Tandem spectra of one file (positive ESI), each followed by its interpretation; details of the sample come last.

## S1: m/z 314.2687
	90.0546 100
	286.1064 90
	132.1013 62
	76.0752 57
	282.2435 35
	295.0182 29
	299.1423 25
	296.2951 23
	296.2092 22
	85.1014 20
The ion is C18H36NO3+. Observed at 627 s.

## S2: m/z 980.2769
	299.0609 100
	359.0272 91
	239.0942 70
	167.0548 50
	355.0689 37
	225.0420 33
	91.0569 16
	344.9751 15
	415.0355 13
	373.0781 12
Reads as siloxane background ion. Observed at 708 s.

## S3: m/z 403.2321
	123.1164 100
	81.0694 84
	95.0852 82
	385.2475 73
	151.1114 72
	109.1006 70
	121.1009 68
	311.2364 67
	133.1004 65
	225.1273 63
Best ion formula, uncertain: C20H35O8+. Observed at 614 s.
Peak assignments: 151.1114: C10H15O+ | 133.1004: C10H13+ | 123.1164: C9H15+ | 121.1009: C9H13+ | 109.1006: C8H13+ | 95.0852: C7H11+ | 81.0694: C6H9+

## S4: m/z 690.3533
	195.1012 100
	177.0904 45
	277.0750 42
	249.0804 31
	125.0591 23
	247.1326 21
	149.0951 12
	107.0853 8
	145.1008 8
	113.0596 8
Fragments with one fitting formula: 149.0951 C10H13O+, 145.1008 C11H13+, 125.0591 C7H9O2+, 113.0596 C6H9O2+, 107.0853 C8H11+. Observed at 619 s.

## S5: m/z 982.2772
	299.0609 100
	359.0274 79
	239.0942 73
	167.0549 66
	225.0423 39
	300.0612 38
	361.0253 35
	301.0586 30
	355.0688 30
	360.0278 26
Reads as siloxane background ion. Observed at 714 s.

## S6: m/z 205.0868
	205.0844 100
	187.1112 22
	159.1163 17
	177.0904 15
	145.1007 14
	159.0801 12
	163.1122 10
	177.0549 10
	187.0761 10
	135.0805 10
The ion is C12H13O3+. Observed at 906 s.
Peak assignments: 205.0844: C12H13O3+ (precursor) | 177.0904: C11H13O2+ | 177.0549: C10H9O3+ | 159.0801: C11H11O+ | 135.0805: C9H11O+

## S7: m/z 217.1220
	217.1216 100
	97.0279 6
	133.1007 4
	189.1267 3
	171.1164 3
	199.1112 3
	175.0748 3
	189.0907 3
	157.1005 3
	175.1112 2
The ion is C14H17O2+. A better scan would help confirm this. Observed at 518 s.
Peak assignments: 217.1216: C14H17O2+ (precursor) | 199.1112: C14H15O+ | 189.1267: C13H17O+ | 189.0907: C12H13O2+ | 175.1112: C12H15O+ | 175.0748: C11H11O2+ | 171.1164: C13H15+ | 157.1005: C12H13+ | 133.1007: C10H13+ | 97.0279: C5H5O2+

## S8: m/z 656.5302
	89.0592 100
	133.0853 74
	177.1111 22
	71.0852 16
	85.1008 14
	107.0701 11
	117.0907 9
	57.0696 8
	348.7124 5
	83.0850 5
Tentatively CCCCCCCCCCCCCCCCOCCOCCOCCOCCOCCOCCOCCOCCOCCO or a related isomer (C34H70O10, [M+NH4]+). Class: Organooxygen compounds. Observed at 674 s.
Peak assignments: 117.0907: C6H13O2+ | 107.0701: C4H11O3+ | 85.1008: C6H13+ | 83.0850: C6H11+ | 71.0852: C5H11+ | 57.0696: C4H9+
Candidates for C34H70O10 [M+NH4]+, with the chance of each: CCCCCCCCCCCCCCCCOCCOCCOCCOCCOCCOCCOCCOCCOCCO: 67% | something else: 33%

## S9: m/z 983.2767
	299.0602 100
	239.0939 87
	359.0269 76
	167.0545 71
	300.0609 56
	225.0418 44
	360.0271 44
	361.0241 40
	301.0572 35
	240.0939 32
Reads as siloxane background ion. Observed at 736 s.

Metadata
Source given for the study: environmental samples
Mass spectrometer: LTQ Orbitrap Elite
Study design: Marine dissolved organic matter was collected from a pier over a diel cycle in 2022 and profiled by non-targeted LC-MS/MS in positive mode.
Extract: PPL solid-phase extraction
Setting: coastal pier, diel sampling
Method: positive mode DDA LC-MS/MS, LTQ Orbitrap Elite
Material: seawater dissolved organic matter
Data set: Scripps Diel Pier Study 2022 DOM Positive Mode
